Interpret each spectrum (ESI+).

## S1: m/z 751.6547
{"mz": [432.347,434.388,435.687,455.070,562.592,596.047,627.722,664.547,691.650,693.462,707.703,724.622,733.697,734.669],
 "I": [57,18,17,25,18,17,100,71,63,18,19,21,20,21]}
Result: Composition C45H87N2O6+; not identified further. Another ion of the same compound would help confirm this. It comes off at 25.3 min.

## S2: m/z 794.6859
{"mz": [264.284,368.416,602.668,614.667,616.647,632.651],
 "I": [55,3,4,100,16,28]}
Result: Ion formula probably C48H92NO7+. This scan alone may not settle the call. It comes off at 24.4 min.

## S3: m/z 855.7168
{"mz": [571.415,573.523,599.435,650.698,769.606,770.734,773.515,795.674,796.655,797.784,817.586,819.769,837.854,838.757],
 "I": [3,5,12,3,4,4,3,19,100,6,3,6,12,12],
 "annotation": ["","C38H69O3+","","","","","","C51H89NO5+•","C51H88O6+•","","","","",""]}
Result: Ion formula probably C53H95N2O6+. Another ion of the same compound would help confirm this. (p = 0.64). It comes off at 25.8 min.

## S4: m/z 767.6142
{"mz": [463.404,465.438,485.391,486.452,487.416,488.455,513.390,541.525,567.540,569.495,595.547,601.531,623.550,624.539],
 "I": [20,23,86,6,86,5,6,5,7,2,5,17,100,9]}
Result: Composition C47H84NaO6+; not identified further. This scan alone may not settle the call. It comes off at 25.4 min.

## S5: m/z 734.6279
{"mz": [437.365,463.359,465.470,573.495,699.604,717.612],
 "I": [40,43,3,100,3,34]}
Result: Ion formula probably C45H84NO6+. It comes off at 24.7 min.

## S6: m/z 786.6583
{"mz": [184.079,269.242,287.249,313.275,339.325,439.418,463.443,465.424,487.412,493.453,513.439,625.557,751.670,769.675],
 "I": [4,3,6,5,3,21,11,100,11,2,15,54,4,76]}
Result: Composition C49H88NO6+; not identified further. This scan alone may not settle the call. Much of the strong signal is not assigned to this ion. It comes off at 25.2 min.

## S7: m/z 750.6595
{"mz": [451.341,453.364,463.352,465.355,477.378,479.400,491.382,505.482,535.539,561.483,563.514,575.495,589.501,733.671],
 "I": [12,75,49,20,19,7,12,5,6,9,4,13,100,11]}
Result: Composition C46H88NO6+; not identified further. This scan alone may not settle the call. It comes off at 25.8 min.

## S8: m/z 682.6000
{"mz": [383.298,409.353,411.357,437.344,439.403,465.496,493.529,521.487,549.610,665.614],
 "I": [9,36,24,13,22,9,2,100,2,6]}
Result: Ion formula probably C41H80NO6+. This scan alone may not settle the call. Much of the strong signal is not assigned to this ion. It comes off at 24.5 min.

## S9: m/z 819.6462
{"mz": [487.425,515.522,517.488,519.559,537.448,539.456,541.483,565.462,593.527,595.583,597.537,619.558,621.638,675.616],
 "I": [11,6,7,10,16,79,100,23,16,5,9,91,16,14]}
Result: Composition C51H88NaO6+; not identified further. This scan alone may not settle the call. It comes off at 25.7 min.

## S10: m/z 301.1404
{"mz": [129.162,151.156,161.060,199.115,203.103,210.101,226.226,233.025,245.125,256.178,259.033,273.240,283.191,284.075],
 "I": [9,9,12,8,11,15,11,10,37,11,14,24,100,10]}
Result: Ion formula probably C16H22NaO4+. This scan alone may not settle the call. It comes off at 25.6 min.

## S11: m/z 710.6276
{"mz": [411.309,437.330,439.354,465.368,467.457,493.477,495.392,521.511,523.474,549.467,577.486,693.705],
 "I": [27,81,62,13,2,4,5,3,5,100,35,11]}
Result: Ion formula probably C43H84NO6+. This scan alone may not settle the call. Much of the strong signal is not assigned to this ion. It comes off at 25.4 min.

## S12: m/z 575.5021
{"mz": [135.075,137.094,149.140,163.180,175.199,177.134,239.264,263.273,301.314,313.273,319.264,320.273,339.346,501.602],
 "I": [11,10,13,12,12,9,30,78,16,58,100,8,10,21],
 "annotation": ["","","","","","","","C19H35+","","C19H37O3+","C21H35O2+","","",""]}
Result: Ion formula probably C37H67O4+. (p = 0.82). It comes off at 25.4 min.

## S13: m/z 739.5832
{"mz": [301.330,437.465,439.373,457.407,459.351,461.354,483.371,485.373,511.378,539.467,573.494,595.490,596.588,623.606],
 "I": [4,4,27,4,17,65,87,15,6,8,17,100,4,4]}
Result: Composition C45H80NaO6+; not identified further. This scan alone may not settle the call. It comes off at 24.9 min.

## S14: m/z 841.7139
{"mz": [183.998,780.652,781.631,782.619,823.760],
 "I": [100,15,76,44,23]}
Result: Ion formula probably C49H98N2O6P+. This scan alone may not settle the call. Much of the strong signal is not assigned to this ion. It comes off at 24.4 min.

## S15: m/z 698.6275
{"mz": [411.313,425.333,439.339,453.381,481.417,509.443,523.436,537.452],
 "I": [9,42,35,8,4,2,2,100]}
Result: Ion formula probably C42H84NO6+. Much of the strong signal is not assigned to this ion. It comes off at 25.6 min.

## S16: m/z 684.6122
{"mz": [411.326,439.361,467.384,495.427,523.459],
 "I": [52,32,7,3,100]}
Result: Ion formula probably C41H82NO6+. (p = 0.53). It comes off at 25.2 min.

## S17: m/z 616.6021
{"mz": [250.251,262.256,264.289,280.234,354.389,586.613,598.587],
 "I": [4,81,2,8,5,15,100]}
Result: Composition C41H78NO2+; not identified further. This scan alone may not settle the call. It comes off at 24.2 min.

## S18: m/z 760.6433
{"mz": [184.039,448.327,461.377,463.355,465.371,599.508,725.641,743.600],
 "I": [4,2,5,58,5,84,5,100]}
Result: Composition C47H86NO6+; not identified further. This scan alone may not settle the call. It comes off at 24.8 min.

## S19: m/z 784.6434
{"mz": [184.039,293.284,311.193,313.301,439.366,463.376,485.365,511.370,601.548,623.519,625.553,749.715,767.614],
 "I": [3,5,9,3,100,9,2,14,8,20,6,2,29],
 "annotation": ["","C20H37O+","","","","C29H51O4+","","","","","C42H73O3+ (C7H13NO3 lost)","",""]}
Result: Composition C49H86NO6+; not identified further. Likely class: Glycerolipids. This scan alone may not settle the call. (p = 0.97). It comes off at 25.0 min.

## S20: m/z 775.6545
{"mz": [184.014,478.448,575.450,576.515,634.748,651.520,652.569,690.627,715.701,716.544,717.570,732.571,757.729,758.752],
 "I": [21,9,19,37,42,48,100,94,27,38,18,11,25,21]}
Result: Ion formula probably C47H87N2O6+. Another ion of the same compound would help confirm this. It comes off at 24.9 min.

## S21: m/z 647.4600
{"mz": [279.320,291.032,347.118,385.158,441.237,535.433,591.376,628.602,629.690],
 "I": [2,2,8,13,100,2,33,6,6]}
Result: Ion formula probably C42H64O3P+. This scan alone may not settle the call. It comes off at 24.7 min.

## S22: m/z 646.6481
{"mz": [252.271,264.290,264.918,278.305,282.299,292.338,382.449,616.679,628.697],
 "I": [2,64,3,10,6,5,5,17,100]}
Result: Composition C43H84NO2+; not identified further. This scan alone may not settle the call. Much of the strong signal is not assigned to this ion. It comes off at 25.7 min.

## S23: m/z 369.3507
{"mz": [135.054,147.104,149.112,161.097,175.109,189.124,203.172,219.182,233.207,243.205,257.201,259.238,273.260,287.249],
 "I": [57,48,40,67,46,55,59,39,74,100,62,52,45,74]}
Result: Ion formula probably C27H45+. This scan alone may not settle the call. Much of the strong signal is not assigned to this ion. It comes off at 25.8 min.

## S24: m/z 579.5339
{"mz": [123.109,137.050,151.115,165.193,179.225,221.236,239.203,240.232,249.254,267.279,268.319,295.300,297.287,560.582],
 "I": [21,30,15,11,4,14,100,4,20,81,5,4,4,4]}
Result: Composition C37H71O4+; not identified further. This scan alone may not settle the call. It comes off at 24.2 min.

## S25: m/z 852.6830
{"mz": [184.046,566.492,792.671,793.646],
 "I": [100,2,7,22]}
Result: Ion formula probably C50H95NO7P+. This scan alone may not settle the call. It comes off at 24.2 min.

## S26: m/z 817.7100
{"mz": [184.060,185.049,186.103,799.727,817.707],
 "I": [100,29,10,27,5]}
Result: Ion formula probably C47H98N2O6P+. This scan alone may not settle the call. It comes off at 24.4 min.

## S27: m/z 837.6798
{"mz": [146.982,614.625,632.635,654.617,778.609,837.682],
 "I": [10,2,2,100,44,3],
 "annotation": ["C2H5NaO4P+","","","","C44H86NNaO6P+ (C3H9N lost)","C47H95N2NaO6P+ precursor"]}
Result: Probably SM 42:1;O2, C47H95N2O6P, as [M+Na]+. (p = 0.83). It comes off at 24.3 min.

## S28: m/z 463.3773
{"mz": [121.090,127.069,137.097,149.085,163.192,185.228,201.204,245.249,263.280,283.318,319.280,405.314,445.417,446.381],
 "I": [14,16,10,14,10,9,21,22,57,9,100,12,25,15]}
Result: Composition C29H51O4+; not identified further. This scan alone may not settle the call. Much of the strong signal is not assigned to this ion. It comes off at 25.5 min.

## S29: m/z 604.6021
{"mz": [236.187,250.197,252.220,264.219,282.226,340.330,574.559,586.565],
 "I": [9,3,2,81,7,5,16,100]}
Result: Composition C40H78NO2+; not identified further. This scan alone may not settle the call. It comes off at 24.5 min.

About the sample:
Organism or sample type: Homo sapiens
Acquired on: LTQ Velos ETD
Preparation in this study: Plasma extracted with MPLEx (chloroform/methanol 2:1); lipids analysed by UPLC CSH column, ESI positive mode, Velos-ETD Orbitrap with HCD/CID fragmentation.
Method: LC-MS/MS lipidomics, positive mode
Material: blood plasma
Clinical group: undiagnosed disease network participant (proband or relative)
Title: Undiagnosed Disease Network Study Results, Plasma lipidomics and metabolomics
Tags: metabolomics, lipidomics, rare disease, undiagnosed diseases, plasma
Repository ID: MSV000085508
